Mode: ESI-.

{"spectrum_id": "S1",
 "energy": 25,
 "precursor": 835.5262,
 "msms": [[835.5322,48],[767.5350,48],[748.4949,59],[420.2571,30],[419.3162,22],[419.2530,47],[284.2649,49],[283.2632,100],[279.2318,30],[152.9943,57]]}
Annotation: Composition C46H77NO10P-; not identified further. What was isolated is the M+1 isotope of that ion. Observed at 588 s.

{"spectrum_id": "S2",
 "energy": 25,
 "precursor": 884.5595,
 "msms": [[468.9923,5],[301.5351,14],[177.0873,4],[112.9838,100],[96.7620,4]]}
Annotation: Composition C45H84NNaO12P-; not identified further. Another ion of the same compound would help confirm this. Much of the strong signal is not assigned to this ion. Observed at 589 s.

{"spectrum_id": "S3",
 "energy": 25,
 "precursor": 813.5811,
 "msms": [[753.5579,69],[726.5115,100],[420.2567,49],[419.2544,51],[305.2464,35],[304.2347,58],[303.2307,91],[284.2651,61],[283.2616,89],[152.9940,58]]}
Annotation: Mass differences fit C2H4O2 to 753.5579. Composition C45H83NO9P-; not identified further. What was isolated is the M+1 isotope of that ion. The spectrum may be mixed. Observed at 587 s.

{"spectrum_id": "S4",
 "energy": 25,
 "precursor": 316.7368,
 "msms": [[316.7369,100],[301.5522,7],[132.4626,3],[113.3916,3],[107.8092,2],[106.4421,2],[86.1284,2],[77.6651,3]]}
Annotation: Reads as inorganic or metal-containing ion. A better scan would help confirm this. Observed at 588 s.

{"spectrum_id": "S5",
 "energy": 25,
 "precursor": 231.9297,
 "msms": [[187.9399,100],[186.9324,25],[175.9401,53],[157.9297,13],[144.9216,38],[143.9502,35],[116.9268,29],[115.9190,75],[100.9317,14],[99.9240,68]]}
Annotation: Reads as inorganic or metal-containing ion. Observed at 586 s.

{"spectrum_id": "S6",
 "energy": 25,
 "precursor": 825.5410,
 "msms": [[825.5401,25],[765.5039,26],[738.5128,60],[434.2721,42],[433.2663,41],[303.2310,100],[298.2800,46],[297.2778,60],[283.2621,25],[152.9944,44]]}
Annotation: Probably PS 39:4, C45H80NO10P, as [M-H]-. What was isolated is the M+1 isotope of that ion. Observed at 587 s.

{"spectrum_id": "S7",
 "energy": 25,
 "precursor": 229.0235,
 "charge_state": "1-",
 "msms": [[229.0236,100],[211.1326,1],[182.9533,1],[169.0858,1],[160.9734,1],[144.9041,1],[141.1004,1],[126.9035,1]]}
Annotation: Reads as inorganic or metal-containing ion. Observed at 583 s.

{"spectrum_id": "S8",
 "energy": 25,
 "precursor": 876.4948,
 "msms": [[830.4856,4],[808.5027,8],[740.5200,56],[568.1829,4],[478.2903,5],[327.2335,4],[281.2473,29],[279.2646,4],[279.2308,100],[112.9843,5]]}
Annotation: Probably PE 38:6, C43H74NO8P, as [M+CF3COO]-. Another ion of the same compound would help confirm this. Observed at 579 s.

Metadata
Instrument: Thermo Q Exactive Plus Orbitrap
Preparation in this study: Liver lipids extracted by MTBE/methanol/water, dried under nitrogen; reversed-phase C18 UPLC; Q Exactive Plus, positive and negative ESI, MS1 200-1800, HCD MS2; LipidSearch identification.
Method: negative mode, reversed phase C18
Run type: pooled QC
Sample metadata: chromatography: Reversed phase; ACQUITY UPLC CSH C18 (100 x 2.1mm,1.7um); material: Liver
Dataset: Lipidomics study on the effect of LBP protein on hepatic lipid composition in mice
